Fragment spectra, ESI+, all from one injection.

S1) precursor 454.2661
84.0804	95	C5H10N+
129.1010	383
155.0865	90	C12H11+
169.1346	98	C9H17N2O+
215.1389	999	C10H19N2O3+
216.1404	186
232.0559	80	C7H10N3O6+
240.1304	141	C6H18N5O5+
241.0794	87
337.1831	112
What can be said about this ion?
C21H36N5O6+; most likely C21H35N5O6 as [M+H]+. No structure assigned. Likely class: Polypeptides. This scan alone may not settle the call. Elutes at 109 s.
Candidates for C21H35N5O6 [M+H]+, with the chance of each: CC(C)C(NC(=O)C1CCCN1C(=O)C(CCCCN)NC(=O)C1CCC(=O)N1)C(=O)O (in silico) 0.18; other 0.82

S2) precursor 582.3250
84.0805	88	C5H10N+
129.1025	999	C6H13N2O+
130.1059	151
187.1089	120
215.1385	397	C10H19N2O3+
240.0971	89	C10H14N3O4+
240.1351	176	C11H18N3O3+
368.1924	106	C16H26N5O5+
454.2339	191
582.3209	417	precursor
Annotation?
C26H44N7O8+; most likely C26H43N7O8 as [M+H]+. No structure assigned. Elutes at 110 s.
Candidates for C26H43N7O8 [M+H]+, with the chance of each: CC(C)C(NC(=O)C1CCCN1C(=O)C(CCCCN)NC(=O)C(CCC(N)=O)NC(=O)C1CCC(=O)N1)C(=O)O (in silico) 0.14; other 0.86

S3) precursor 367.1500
110.0712	794
144.0814	629	C10H10N+
146.0602	999	C9H8NO+
156.0802	277	C11H10N+
178.1360	464	C12H18O+•
185.0818	146	C9H13O4+ (C8H10N2O3 lost)
188.0707	962	C11H10NO2+ (C6H13NO5 lost)
208.0791	162
223.1574	269	C13H21NO2+•
229.0934	301	C10H15NO5+•
Annotation?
[M+H]+ of C17H22N2O7; a weak lead is 1-beta-D-Glucopyranosyl-L-tryptophan, NC(Cc1cn(C2OC(CO)C(O)C(O)C2O)c2ccccc12)C(=O)O or something close to it. Elutes at 111 s.
Candidates for C17H22N2O7 [M+H]+, with the chance of each: 1-beta-D-Glucopyranosyl-L-tryptophan, NC(Cc1cn(C2OC(CO)C(O)C(O)C2O)c2ccccc12)C(=O)O 0.15; Tryptophan 2-C-mannoside, NC(Cc1c(C2OC(CO)C(O)C(O)C2O)[nH]c2ccccc12)C(=O)O 0.05; other 0.80

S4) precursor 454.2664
84.0811	148	C5H10N+
129.1011	333
139.0826	120
187.1003	107	C12H13NO+•
195.0756	93	C9H11N2O3+
215.1392	999	C10H19N2O3+
240.1340	111	C11H18N3O3+
254.1471	132
309.1931	155	C15H25N4O3+ (C6H11NO3 lost)
454.2685	119	precursor
Identity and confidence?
Tentative composition C21H36N5O6+. Elutes at 111 s.

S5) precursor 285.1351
110.0708	999	C5H8N3+ (C10H9NO2 lost)
116.0695	294
120.0805	436	C8H10N+ (C7H7N3O2 lost)
143.1203	207
162.0534	121	C7H6N4O+•
166.0620	326	C7H8N3O2+ (C8H9N lost)
212.1188	310	C13H14N3+ (C2H3NO2 lost)
213.1215	135
268.1094	156	C15H14N3O2+ (NH3 lost)
285.1376	364	precursor
Annotation?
[M+H]+ of C15H16N4O2; a weak lead is CYCLO(-HIS-PHE), O=C1NC(Cc2cnc[nH]2)C(=O)NC1Cc1ccccc1 or something close to it. Likely class: Carboxylic acids and derivatives. Elutes at 111 s.
Candidates for C15H16N4O2 [M+H]+, with the chance of each: CYCLO(-HIS-PHE), O=C1NC(Cc2cnc[nH]2)C(=O)NC1Cc1ccccc1 0.57; other 0.43

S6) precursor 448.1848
115.0538	246	C9H7+
130.0495	177	C5H8NO3+
130.0644	173	C9H8N+
132.0796	178
147.0756	357	C5H11N2O3+
159.0923	999	C10H11N2+
170.0607	809	C11H8NO+
188.0942	225
245.0819	180
269.1453	227
What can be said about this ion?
Tentative composition C20H26N5O7+. This scan alone may not settle the call. Elutes at 112 s.
Candidates for C20H25N5O7 [M+H]+, with the chance of each: NC(=O)CCC(NC(=O)C(CC(=O)O)NC(=O)C(N)Cc1c[nH]c2ccccc12)C(=O)O 0.15; NC(=O)CC(NC(=O)C(CCC(=O)O)NC(=O)C(N)Cc1c[nH]c2ccccc12)C(=O)O 0.04; NC(=O)CCC(NC(=O)C(Cc1c[nH]c2ccccc12)NC(=O)C(N)CC(=O)O)C(=O)O 0.04; other 0.77

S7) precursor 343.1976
86.0953	305
116.0683	219
127.0872	999	C6H11N2O+
155.0816	735	C7H11N2O2+ (C8H16N2O3 lost)
171.0754	197
196.0606	180	C9H10NO4+ (C6H17N3O lost)
201.1183	127
211.1461	149
240.1697	118	C12H22N3O2+ (C3H5NO3 lost)
286.1743	135
What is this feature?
Tentative composition C15H27N4O5+. Elutes at 115 s.
Candidates for C15H26N4O5 [M+H]+, with the chance of each: CC(C)CC(NC(=O)CNC(=O)C1CCCN1C(=O)CN)C(=O)O 0.08; CCC(C)C(NC(=O)C1CCCN1C(=O)CN)C(=O)NCC(=O)O (in silico) 0.04; other 0.88

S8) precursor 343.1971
84.0795	299
86.0967	180	C5H12N+
110.0696	275
122.0587	114	C5H6N4+•
127.0867	999	C6H11N2O+
128.0918	119
155.0825	695	C7H11N2O2+ (C8H16N2O3 lost)
183.1161	143
183.1472	218
207.1107	129
Annotation?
Tentative composition C15H27N4O5+. This scan alone may not settle the call. Elutes at 116 s.

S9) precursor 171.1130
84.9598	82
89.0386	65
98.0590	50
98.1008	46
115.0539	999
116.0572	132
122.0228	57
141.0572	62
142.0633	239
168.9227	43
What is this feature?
Tentative composition C8H15N2O2+. Some main peaks are unassigned, so the spectrum may be mixed. Elutes at 119 s.

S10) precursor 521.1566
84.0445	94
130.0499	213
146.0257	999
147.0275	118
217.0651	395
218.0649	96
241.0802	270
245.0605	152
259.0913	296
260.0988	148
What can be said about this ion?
Fragments with one fitting formula: 130.0499 C5H8NO3+, 84.0445 C4H6NO+. Elutes at 123 s.

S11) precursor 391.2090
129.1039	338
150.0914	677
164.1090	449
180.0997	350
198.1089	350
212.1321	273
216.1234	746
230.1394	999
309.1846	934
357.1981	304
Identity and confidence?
The ion is C17H31N2O8+. This scan alone may not settle the call. Elutes at 126 s.

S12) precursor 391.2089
84.0806	351	C5H10N+
86.0956	327	C5H12N+
150.0930	437
164.1079	343	C10H14NO+
198.1139	311
216.1239	672	C10H18NO4+ (C7H13NO4 lost)
230.1395	999	C11H20NO4+ (C6H11NO4 lost)
307.1669	311	C16H23N2O4+ (CH8O4 lost)
309.1811	971	C16H25N2O4+ (CH6O4 lost)
339.1927	516
What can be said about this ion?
C17H31N2O8+; most likely C17H30N2O8 as [M+H]+. No structure assigned. This scan alone may not settle the call. Elutes at 127 s.

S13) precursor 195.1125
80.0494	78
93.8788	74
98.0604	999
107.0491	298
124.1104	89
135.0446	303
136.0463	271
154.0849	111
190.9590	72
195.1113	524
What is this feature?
The ion at 98.0604 would be the monomer if this is a proton-bound dimer. Fragments with one fitting formula: 98.0604 C5H8NO+, 80.0494 C5H6N+. Tentative formulas, best first: C10H15N2O2+, score 0.29. Elutes at 129 s.

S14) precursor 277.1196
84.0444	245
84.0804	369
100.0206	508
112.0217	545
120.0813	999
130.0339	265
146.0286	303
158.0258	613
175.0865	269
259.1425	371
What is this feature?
Tentative composition C14H17N2O4+. This scan alone may not settle the call. Some main peaks are unassigned, so the spectrum may be mixed. Elutes at 131 s.

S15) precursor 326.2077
86.0969	134	C5H12N+
98.0592	62	C5H8NO+
110.0697	28
116.0711	258	C5H10NO2+
126.0548	27
166.0618	23
183.1499	84	C10H19N2O+ (C6H9NO3 lost)
211.1439	78	C11H19N2O2+ (C5H9NO2 lost)
213.1231	999	C10H17N2O3+ (C6H11NO lost)
214.1264	85
What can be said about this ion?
[M+H]+ of C16H27N3O4; a weak lead is Ile-Pro-Pro, CCC(C)C(N)C(=O)N1CCCC1C(=O)N1CCCC1C(=O)O or something close to it. Likely class: Polypeptides. Elutes at 131 s.
Candidates for C16H27N3O4 [M+H]+, with the chance of each: Ile-Pro-Pro, CCC(C)C(N)C(=O)N1CCCC1C(=O)N1CCCC1C(=O)O 0.34; Leu-Pro-Pro, CC(C)CC(N)C(=O)N1CCCC1C(=O)N1CCCC1C(=O)O 0.30; other 0.36

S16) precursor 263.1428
84.0438	251	C4H6NO+ (C7H17NO2S lost)
84.0809	120	C5H10N+ (C6H13NO3S lost)
86.0965	999	C5H12N+ (C6H11NO3S lost)
98.0614	109
110.0679	104
120.0816	89	C8H10N+ (C3H13NO3S lost)
150.0579	97	C5H12NO2S+ (C6H11NO lost)
167.0827	133
195.0770	189
244.1694	121
Identity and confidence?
[M+H]+ of C11H22N2O3S; a weak lead is H-Ile-Met-OH, CCC(C)C(N)C(=O)NC(CCSC)C(=O)O or something close to it. Likely class: Carboxylic acids and derivatives. Elutes at 132 s.

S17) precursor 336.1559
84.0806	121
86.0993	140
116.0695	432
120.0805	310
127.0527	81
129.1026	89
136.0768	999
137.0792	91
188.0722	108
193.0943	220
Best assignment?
C16H22N3O5+; most likely C16H21N3O5 as [M+H]+. No structure assigned. Elutes at 133 s.

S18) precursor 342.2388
84.0804	37
86.0967	999	C5H12N+
87.0995	55
114.0658	31
116.0709	589	C5H10NO2+
117.0752	40
120.0809	35
199.1808	322	C11H23N2O+ (C6H9NO3 lost)
227.1762	52	C12H23N2O2+ (C5H9NO2 lost)
229.1530	53
Identity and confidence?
[M+H]+ of C17H31N3O4; a weak lead is Ile-Ile-Pro, CCC(C)C(N)C(=O)NC(C(=O)N1CCCC1C(=O)O)C(C)CC or something close to it. Elutes at 148 s.
Candidates for C17H31N3O4 [M+H]+, with the chance of each: Ile-Ile-Pro, CCC(C)C(N)C(=O)NC(C(=O)N1CCCC1C(=O)O)C(C)CC 0.18; Ile-Leu-Pro, CCC(C)C(N)C(=O)NC(CC(C)C)C(=O)N1CCCC1C(=O)O 0.08; Leu-Ile-Pro, CCC(C)C(NC(=O)C(N)CC(C)C)C(=O)N1CCCC1C(=O)O 0.05; Leu-Leu-Pro, CC(C)CC(N)C(=O)NC(CC(C)C)C(=O)N1CCCC1C(=O)O 0.05; other 0.64

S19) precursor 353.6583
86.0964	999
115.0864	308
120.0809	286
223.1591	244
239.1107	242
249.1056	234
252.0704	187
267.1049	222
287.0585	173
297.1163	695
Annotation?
Fragments with one fitting formula: 120.0809 C8H10N+, 115.0864 C5H11N2O+, 86.0964 C5H12N+. Elutes at 156 s.

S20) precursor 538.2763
120.0824	225
198.0915	258	C13H12NO+
228.1026	244	C14H14NO2+
229.1547	436	C11H21N2O3+
264.1231	999	C14H18NO4+
295.1421	285	C15H21NO5+•
343.1655	251	C19H23N2O4+ (C7H17NO5 lost)
454.2357	348	C25H32N3O5+ (CH8O4 lost)
484.2484	246
502.2538	216	C26H36N3O7+ (2 H2O lost)
Annotation?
Tentative composition C26H40N3O9+. Elutes at 158 s.
Candidates for C26H39N3O9 [M+H]+, with the chance of each: CC(C)CC(NC(=O)C1CCCN1C(=O)C(Cc1ccccc1)NCC(=O)C(O)C(O)C(O)CO)C(=O)O (in silico) 0.06; CCC(C)C(NC(=O)C1CCCN1C(=O)C(Cc1ccccc1)NCC(=O)C(O)C(O)C(O)CO)C(=O)O (in silico) 0.06; other 0.88

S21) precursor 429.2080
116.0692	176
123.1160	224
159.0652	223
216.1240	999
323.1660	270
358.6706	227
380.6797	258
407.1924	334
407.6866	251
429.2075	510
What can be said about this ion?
Unknown. Elutes at 166 s.

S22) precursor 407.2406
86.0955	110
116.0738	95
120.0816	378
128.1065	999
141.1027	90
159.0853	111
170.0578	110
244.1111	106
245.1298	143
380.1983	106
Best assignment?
Fragments with one fitting formula: 141.1027 C7H13N2O+, 120.0816 C8H10N+. Elutes at 169 s.

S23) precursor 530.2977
86.0962	146	C5H12N+
116.0718	62
120.0807	222	C8H10N+
127.0862	262	C6H11N2O+
155.0813	615	C7H11N2O2+
229.1543	999	C11H21N2O3+
230.1575	91
236.0675	70	C10H10N3O4+
284.1403	141	C16H18N3O2+
302.1469	75	C11H20N5O5+
What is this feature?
Tentative composition C27H40N5O6+. Elutes at 170 s.
Candidates for C27H39N5O6 [M+H]+, with the chance of each: CCC(C)C(NC(=O)C1CCCN1C(=O)C(Cc1ccccc1)NC(=O)C1CCCN1C(=O)CN)C(=O)O 0.07; CC=C(NC(=O)C(C)N)C(=O)NC(Cc1ccccc1)C(=O)N1CCCC1C(=O)NC(CC(C)C)C(=O)O (in silico) 0.06; CC(C)CC(NC(=O)C1CCCN1C(=O)C(Cc1ccccc1)NC(=O)C1CCCN1C(=O)CN)C(=O)O 0.05; other 0.82

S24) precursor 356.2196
84.0442	213	C4H6NO+
86.0964	999	C5H12N+
129.0655	235	C5H9N2O2+
130.0654	111	C9H8N+
132.1066	155
145.0850	105
156.0809	90	C11H10N+
172.1103	140
182.0977	125
197.1260	169
Which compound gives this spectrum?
Tentative composition C17H30N3O5+. This scan alone may not settle the call. Elutes at 177 s.

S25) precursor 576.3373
86.0973	261	C5H12N+
120.0814	999	C8H10N+
127.0895	159
187.1082	252	C8H15N2O3+
205.0910	130
235.1078	212	C12H15N2O3+
320.2057	131
330.1787	418
349.2096	175
495.2086	153
Annotation?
Tentative composition C29H46N5O7+. This scan alone may not settle the call. Elutes at 182 s.

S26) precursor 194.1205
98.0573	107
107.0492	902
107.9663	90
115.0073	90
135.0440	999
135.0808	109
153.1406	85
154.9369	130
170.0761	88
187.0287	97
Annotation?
No confident match or formula. Elutes at 201 s.

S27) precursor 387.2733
170.0105	84
178.1211	218	C9H17NNaO+
179.1202	118
196.1306	109	C9H19NNaO2+ (C11H17N3 lost)
205.1311	999	C10H18N2NaO+ (C10H18N2O lost)
206.1371	97
213.0338	81
230.1371	101
336.8953	66
385.0395	97
Which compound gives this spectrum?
The ion is C20H36N4NaO2+. This scan alone may not settle the call. Elutes at 204 s.

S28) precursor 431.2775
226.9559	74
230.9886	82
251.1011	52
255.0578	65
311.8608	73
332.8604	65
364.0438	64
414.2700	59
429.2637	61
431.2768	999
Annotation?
The ion is C24H40NaO5+. This scan alone may not settle the call. Elutes at 287 s.

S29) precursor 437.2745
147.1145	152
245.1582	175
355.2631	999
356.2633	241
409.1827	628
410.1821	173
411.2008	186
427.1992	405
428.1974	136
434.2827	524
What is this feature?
Tentative composition C25H41O4S+. This scan alone may not settle the call. Some main peaks are unassigned, so the spectrum may be mixed. Elutes at 294 s.

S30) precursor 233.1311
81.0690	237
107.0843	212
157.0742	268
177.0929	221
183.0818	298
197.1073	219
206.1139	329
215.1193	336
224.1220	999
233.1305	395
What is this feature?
Neutral losses: H2O to 215.1193. Fragments with one fitting formula: 81.0690 C6H9+. Elutes at 295 s.

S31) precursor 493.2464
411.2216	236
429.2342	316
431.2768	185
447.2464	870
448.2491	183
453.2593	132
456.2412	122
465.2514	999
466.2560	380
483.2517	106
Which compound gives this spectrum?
Tentative composition C27H33N4O5+. This scan alone may not settle the call. Elutes at 296 s.

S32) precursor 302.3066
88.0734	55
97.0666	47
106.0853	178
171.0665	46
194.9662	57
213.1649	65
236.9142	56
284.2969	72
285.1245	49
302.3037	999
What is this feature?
Tentative composition C18H40NO2+. Elutes at 306 s.

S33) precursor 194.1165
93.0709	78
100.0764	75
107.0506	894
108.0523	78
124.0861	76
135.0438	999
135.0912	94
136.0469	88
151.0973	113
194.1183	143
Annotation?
Tentative composition C11H16NO2+. This scan alone may not settle the call. Elutes at 312 s.

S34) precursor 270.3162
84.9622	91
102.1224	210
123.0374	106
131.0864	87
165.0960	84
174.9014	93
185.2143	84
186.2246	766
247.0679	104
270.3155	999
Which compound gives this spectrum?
Tentative composition C18H40N+. Some main peaks are unassigned, so the spectrum may be mixed. Elutes at 313 s.

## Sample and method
Organism or sample type: Prevotella bivia
Mass spectrometer: maXis
Preparation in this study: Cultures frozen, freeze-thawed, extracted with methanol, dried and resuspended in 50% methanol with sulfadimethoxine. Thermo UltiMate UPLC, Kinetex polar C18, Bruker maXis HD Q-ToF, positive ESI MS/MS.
Run details: method: polar C18 reverse phase, positive ESI, maXis Q-ToF; time: 72 h anaerobic incubation; medium: reinforced clostridial medium with bile salts; strain: Prevotella bivia DNF00188; extract: methanol; material: bacterial culture
Title: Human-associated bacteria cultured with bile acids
